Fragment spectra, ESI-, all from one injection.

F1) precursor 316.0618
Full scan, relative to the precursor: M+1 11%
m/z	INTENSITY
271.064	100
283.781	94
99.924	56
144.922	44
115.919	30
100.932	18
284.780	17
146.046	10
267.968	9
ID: Reads as inorganic or metal-containing ion. Retention time: 1.5 min. Collision energy 21.5.

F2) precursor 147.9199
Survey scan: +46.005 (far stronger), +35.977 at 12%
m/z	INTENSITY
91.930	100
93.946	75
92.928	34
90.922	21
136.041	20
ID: Reads as inorganic or metal-containing ion. A better scan would help confirm this. Retention time: 1.5 min. Collision energy 21.5.

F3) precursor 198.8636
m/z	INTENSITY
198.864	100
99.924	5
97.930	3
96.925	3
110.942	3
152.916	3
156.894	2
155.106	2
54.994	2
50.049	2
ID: Reads as inorganic or metal-containing ion. Retention time: 1.5 min. Collision energy 21.5.

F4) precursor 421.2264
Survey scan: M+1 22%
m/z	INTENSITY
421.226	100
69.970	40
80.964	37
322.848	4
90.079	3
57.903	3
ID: Tentative composition C20H37O7S-. Retention time: 1.5 min. Collision energy 21.5.

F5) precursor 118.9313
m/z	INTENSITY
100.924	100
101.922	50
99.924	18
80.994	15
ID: Reads as inorganic or metal-containing ion. The spectrum may be mixed. Retention time: 1.6 min. Collision energy 21.5.

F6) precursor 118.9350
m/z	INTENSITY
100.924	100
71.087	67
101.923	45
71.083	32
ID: Reads as inorganic or metal-containing ion. A better scan would help confirm this. The spectrum may be mixed. Retention time: 1.6 min. Collision energy 21.5.

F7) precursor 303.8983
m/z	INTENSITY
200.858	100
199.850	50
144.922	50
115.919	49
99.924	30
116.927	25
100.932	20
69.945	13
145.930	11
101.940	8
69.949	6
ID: Reads as inorganic or metal-containing ion. Retention time: 1.6 min. Collision energy 21.5.

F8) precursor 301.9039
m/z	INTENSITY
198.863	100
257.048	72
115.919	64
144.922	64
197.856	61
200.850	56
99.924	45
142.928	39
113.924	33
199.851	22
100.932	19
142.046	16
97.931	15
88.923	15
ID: Reads as inorganic or metal-containing ion. Retention time: 1.6 min. Collision energy 21.5.

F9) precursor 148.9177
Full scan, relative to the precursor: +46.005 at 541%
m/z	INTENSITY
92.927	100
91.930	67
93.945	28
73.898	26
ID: Reads as inorganic or metal-containing ion. Retention time: 1.6 min. Collision energy 21.5.

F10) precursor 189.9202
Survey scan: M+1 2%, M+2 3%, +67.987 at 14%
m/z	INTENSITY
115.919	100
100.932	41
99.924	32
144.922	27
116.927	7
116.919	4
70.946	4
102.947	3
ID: Reads as inorganic or metal-containing ion. Retention time: 1.6 min. Collision energy 21.5.

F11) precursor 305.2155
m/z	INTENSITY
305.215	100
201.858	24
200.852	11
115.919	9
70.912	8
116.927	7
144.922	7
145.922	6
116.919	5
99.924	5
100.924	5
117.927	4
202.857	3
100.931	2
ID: Tentative composition C16H33O3S-. The spectrum may be mixed. Retention time: 1.6 min. Collision energy 21.5.

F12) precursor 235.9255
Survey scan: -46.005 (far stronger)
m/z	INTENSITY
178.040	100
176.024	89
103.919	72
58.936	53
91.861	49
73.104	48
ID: Reads as inorganic or metal-containing ion. A better scan would help confirm this. Retention time: 1.6 min. Collision energy 21.5.

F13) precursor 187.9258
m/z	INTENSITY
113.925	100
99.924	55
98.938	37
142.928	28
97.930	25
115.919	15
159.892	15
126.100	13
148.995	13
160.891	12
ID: Reads as inorganic or metal-containing ion. Retention time: 1.6 min. Collision energy 21.5.

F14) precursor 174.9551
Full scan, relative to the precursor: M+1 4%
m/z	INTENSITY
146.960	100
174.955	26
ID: Reads as inorganic or metal-containing ion. Retention time: 1.6 min. Collision energy 21.5.

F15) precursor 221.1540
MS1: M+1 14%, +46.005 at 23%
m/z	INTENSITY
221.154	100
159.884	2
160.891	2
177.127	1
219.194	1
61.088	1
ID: Tentative composition C14H21O2-. A better scan would help confirm this. Retention time: 1.6 min. Collision energy 21.5.

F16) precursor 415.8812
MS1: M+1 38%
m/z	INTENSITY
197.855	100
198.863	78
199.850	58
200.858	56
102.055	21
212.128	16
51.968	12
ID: Reads as inorganic or metal-containing ion. Retention time: 1.6 min. Collision energy 21.5.

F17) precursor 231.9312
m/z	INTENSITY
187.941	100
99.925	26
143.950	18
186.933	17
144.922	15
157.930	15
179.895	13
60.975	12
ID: Reads as inorganic or metal-containing ion. Retention time: 1.6 min. Collision energy 21.5.

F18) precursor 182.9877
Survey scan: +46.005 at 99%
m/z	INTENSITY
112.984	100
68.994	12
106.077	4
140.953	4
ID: Reads as inorganic or metal-containing ion. Retention time: 1.6 min. Collision energy 21.5.

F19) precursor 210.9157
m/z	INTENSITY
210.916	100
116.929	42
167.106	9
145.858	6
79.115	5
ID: Reads as inorganic or metal-containing ion. Retention time: 1.6 min. Collision energy 21.5.

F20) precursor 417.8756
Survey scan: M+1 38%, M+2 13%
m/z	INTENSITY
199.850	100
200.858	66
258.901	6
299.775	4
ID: Reads as inorganic or metal-containing ion. Retention time: 1.6 min. Collision energy 21.5.

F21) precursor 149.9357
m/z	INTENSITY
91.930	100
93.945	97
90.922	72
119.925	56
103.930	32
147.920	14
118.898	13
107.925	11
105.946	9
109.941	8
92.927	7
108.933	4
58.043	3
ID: Reads as inorganic or metal-containing ion. Retention time: 1.6 min. Collision energy 21.5.

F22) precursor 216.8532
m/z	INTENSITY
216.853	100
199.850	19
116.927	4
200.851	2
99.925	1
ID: Reads as inorganic or metal-containing ion. Retention time: 1.6 min. Collision energy 21.5.

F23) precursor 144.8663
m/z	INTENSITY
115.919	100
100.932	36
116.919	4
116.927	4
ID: Reads as inorganic or metal-containing ion. The spectrum may be mixed. Retention time: 1.6 min. Collision energy 21.5.

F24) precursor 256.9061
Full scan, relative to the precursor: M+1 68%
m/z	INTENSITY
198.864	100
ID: Reads as inorganic or metal-containing ion. A better scan would help confirm this. Retention time: 1.7 min. Collision energy 21.5.

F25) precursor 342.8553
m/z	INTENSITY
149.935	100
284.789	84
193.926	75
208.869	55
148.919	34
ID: Reads as inorganic or metal-containing ion. Retention time: 1.7 min. Collision energy 21.5.

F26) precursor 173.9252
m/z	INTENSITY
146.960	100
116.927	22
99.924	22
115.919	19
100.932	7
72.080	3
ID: Reads as inorganic or metal-containing ion. Retention time: 1.7 min. Collision energy 21.5.

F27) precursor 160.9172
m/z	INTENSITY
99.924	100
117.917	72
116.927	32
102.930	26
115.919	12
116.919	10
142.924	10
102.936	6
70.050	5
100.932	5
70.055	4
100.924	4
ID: Reads as inorganic or metal-containing ion. The spectrum may be mixed. Retention time: 1.7 min. Collision energy 21.5.

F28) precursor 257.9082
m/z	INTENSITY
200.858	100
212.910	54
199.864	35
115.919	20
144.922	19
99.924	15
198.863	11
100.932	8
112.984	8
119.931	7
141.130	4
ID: Reads as inorganic or metal-containing ion. Retention time: 1.7 min. Collision energy 21.5.

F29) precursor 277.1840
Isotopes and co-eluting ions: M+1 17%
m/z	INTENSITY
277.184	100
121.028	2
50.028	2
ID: Ion formula C14H29O3S-; adduct and structure open. A better scan would help confirm this. Retention time: 1.7 min. Collision energy 21.5.

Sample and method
Species: Solanum lycopersicum
Acquired on: Thermo Q Exactive Plus Orbitrap
Method: C30 reversed phase, negative mode
Strain: Moneymaker
Extract: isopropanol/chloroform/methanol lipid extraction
Treatment: control (no waterlogging)
Material: roots
Sample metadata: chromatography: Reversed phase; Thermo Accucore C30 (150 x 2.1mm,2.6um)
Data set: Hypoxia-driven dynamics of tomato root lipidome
